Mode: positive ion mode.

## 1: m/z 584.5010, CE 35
81.070;4 = C6H9+ | 85.101;14 = C6H13+ | 87.044;12 = C4H7O2+ | 89.060;100 | 95.086;3 | 97.101;5 = C7H13+ | 103.039;28 = C4H7O3+ | 103.075;5 = C5H11O2+ | 133.086;75 | 147.065;5 | 177.112;28 | 221.139;3 | 235.118;6 | 239.150;3 | 241.217;29 = C15H29O2+ | 283.176;7 | 327.202;6 | 371.203;3 | 371.229;60 | 385.209;9 | 404.233;4 | 567.410;8 | 567.449;7 | 584.503;44 = precursor
What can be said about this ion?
Tentatively the lipid Cer 36:3;O2 (C36H67NO3, [M+Na]+). Another ion of the same compound would help confirm this. The spectrum may be mixed. RT 7.1 min.

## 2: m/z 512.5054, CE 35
71.086;13 = C5H11+ | 81.070;3 | 85.101;12 = C6H13+ | 87.044;4 | 89.060;100 | 95.086;6 = C7H11+ | 97.101;3 | 133.086;82 | 177.112;26 | 221.139;4 | 228.233;16 = C14H30NO+ | 239.149;6 | 256.264;4 = C16H34NO+ | 266.285;15 = C18H36N+ | 283.176;7 | 284.295;25 = C18H38NO+ | 302.306;4 = C18H40NO2+ | 327.202;96 | 327.225;3 | 476.487;3 | 494.495;79 = C32H64NO2+ (loss of H2O) | 495.391;30 | 512.505;11 = precursor
Which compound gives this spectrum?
C32H66NO3+; most likely C32H65NO3 as [M+H]+. No structure assigned. Class: Sphingolipids. The spectrum may be mixed. RT 7.1 min.

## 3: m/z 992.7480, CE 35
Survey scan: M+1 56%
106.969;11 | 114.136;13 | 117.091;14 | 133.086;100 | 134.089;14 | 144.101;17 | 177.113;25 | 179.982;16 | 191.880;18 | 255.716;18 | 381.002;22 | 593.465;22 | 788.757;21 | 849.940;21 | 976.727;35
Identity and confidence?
Low-mass fragments fit 117.091 C6H13O2+. No confident formula. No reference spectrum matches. RT 7.2 min.

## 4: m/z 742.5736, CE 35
85.017;7 | 86.097;7 = C5H12N+ | 87.948;7 | 93.070;10 = C7H9+ | 95.086;15 = C7H11+ | 104.921;7 | 115.946;8 | 149.060;11 = C9H9O2+ | 174.080;12 | 180.983;12 | 184.074;64 | 230.045;15 | 235.279;13 | 311.296;29 = C20H39O2+ | 345.747;16 | 351.897;16 | 367.340;15 | 601.521;100 = C39H69O4+ (loss of CH13NNaO3P) | 607.507;14 | 688.575;19 | 724.594;17
Annotation?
Tentatively the lipid PE O-35:0 (C40H82NO7P, [M+Na]+). RT 7.2 min.

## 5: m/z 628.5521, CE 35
80.110;3 | 81.070;5 = C6H9+ | 85.101;13 = C6H13+ | 87.044;11 = C4H7O2+ | 89.060;100 | 96.090;4 | 96.880;5 | 103.039;29 = C4H7O3+ | 103.076;6 = C5H11O2+ | 109.102;7 = C8H13+ | 117.092;5 = C6H13O2+ | 133.086;78 | 140.910;4 | 142.942;3 | 147.066;6 = C6H11O4+ | 177.113;27 | 181.069;15 | 191.092;4 = C8H15O5+ | 221.139;7 | 235.118;7 = C10H19O6+ | 241.217;29 = C15H29O2+ | 283.176;6 | 309.193;4 | 313.274;6 = C19H37O3+ | 327.202;5 | 415.255;57 | 429.234;10 | 570.906;4 | 611.433;7 | 611.480;5
Identity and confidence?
Best ion formula, uncertain: C37H74NO6+. RT 7.2 min.

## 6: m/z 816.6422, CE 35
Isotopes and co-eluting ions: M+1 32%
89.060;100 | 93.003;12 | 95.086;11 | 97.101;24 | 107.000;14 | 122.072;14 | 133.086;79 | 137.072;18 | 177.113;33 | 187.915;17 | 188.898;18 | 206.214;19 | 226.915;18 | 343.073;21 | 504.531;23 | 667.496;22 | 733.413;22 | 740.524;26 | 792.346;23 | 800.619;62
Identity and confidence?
C42H90NO13+; most likely C42H86O13 as [M+NH4]+. No structure assigned. RT 7.2 min.

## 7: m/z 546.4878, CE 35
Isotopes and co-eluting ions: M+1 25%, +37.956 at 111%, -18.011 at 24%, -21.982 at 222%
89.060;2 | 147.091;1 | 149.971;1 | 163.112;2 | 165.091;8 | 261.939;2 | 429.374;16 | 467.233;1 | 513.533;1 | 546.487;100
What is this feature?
Composition C33H65NNaO3+; not identified further. Another ion of the same compound would help confirm this. RT 7.3 min.

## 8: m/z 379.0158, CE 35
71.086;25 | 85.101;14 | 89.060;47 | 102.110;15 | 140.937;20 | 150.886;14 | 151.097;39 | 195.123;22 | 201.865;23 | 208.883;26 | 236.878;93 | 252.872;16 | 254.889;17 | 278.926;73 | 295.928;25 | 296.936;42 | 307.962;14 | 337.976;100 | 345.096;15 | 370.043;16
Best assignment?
Reads as inorganic or metal-containing ion. RT 7.3 min.

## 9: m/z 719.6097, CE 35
86.097;12 = C5H12N+ | 89.060;4 | 125.001;5 = C2H6O4P+ | 152.152;3 | 184.075;100 = C12H10NO+ | 225.091;3 | 314.390;3 | 564.512;4 = C32H71NO4P+ (loss of C8H13NO2)
What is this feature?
C40H84N2O6P+; most likely C40H83N2O6P as [M+H]+. No structure assigned. Class: Sphingolipids. RT 7.3 min.

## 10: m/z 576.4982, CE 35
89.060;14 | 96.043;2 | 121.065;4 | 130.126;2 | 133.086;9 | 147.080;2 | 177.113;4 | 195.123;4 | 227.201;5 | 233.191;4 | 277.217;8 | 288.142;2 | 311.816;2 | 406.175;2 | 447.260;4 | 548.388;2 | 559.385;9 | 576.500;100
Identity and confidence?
Low-mass fragments fit 121.065 C8H9O+, 89.060 C4H9O2+. Possible markers: 89.060 (polyethylene glycol unit). No confident formula. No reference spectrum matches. The spectrum may be mixed. RT 7.3 min.

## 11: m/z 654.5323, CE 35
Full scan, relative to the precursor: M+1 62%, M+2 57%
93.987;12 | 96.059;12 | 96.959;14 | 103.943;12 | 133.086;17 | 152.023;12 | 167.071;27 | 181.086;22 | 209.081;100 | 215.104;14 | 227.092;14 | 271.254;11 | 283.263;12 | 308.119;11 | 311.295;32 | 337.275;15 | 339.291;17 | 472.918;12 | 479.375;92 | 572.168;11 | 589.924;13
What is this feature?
Low-mass fragments fit 167.071 C9H11O3+. No confident formula. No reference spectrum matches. RT 7.3 min.

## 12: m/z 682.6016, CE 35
85.101;12 = C6H13+ | 86.105;5 | 87.044;20 = C4H7O2+ | 89.060;100 | 90.063;8 | 97.063;5 | 97.101;5 = C7H13+ | 111.117;5 = C8H15+ | 117.091;10 = C6H13O2+ | 131.070;5 = C6H11O3+ | 133.086;67 | 134.090;7 | 135.027;5 | 142.115;4 | 175.097;6 = C8H15O4+ | 177.113;30 | 178.116;5 | 183.981;5 | 199.126;7 | 221.139;14 | 256.237;5 | 267.941;5 | 448.138;5 | 489.333;5 | 665.461;10
Best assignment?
Best ion formula, uncertain: C41H80NO6+. The spectrum may be mixed. RT 7.3 min.

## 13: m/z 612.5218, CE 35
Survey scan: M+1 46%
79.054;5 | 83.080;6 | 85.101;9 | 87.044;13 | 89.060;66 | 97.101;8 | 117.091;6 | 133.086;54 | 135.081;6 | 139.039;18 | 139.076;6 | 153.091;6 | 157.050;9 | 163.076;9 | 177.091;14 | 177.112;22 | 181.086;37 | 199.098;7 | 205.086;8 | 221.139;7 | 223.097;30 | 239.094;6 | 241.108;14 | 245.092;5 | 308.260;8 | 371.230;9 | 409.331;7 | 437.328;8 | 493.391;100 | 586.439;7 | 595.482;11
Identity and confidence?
Low-mass fragments fit 157.050 C7H9O4+, 139.076 C8H11O2+, 139.039 C7H7O3+, 135.081 C9H11O+, 117.091 C6H13O2+, 97.101 C7H13+, 89.060 C4H9O2+, 87.044 C4H7O2+, 85.101 C6H13+, 79.054 C6H7+. Possible markers: 89.060 (polyethylene glycol unit). No confident formula. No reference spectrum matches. RT 7.4 min.

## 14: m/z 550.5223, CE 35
73.029;10 = C3H5O2+ | 74.059;6 | 85.101;12 = C6H13+ | 87.044;16 = C4H7O2+ | 89.060;100 | 90.063;10 | 105.141;7 | 133.086;65 | 161.993;7 | 169.977;7 | 170.156;7 | 177.112;24 | 177.956;7 | 196.774;8 | 221.139;12 | 222.744;9 | 225.891;8 | 230.769;7 | 243.838;10 | 250.254;29 = C17H32N+ | 262.254;40 = C18H32N+ | 264.270;15 = C18H34N+ | 276.270;13 | 291.680;7 | 364.272;9 | 399.319;8 | 532.510;23 = C35H66NO2+ (loss of H2O) | 550.526;15 = precursor
Which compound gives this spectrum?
Tentatively the lipid Cer 35:2;O2 (C35H67NO3, [M+H]+). The spectrum may be mixed. RT 7.4 min.

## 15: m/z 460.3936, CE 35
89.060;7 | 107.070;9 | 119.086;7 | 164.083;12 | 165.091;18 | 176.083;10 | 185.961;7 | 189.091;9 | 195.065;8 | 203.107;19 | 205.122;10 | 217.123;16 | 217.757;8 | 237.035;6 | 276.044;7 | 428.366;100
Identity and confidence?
Losses from the precursor: CH4O to 428.366. Low-mass fragments fit 165.091 C10H13O2+, 119.086 C9H11+, 107.070 C4H11O3+, 89.060 C4H9O2+. No confident formula. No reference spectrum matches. RT 7.5 min.

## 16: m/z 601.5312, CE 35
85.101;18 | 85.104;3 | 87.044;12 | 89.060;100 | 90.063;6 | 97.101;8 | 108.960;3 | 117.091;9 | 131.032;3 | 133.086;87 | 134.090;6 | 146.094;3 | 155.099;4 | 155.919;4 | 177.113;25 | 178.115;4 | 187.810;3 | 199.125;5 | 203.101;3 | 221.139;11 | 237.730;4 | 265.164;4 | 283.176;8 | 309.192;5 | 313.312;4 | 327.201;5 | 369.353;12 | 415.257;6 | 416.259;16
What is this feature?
Low-mass fragments fit 117.091 C6H13O2+, 97.101 C7H13+, 89.060 C4H9O2+, 87.044 C4H7O2+, 85.101 C6H13+. Possible markers: 89.060 (polyethylene glycol unit). No confident formula. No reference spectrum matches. RT 7.5 min.

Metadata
Source: Homo sapiens
MS platform: Obitrap ID-X Tribrid
Clinical group: deceased body donor
Time: 219 days post-mortem
Material: tibial bone
Decomposition stage: Skeletonised
Method: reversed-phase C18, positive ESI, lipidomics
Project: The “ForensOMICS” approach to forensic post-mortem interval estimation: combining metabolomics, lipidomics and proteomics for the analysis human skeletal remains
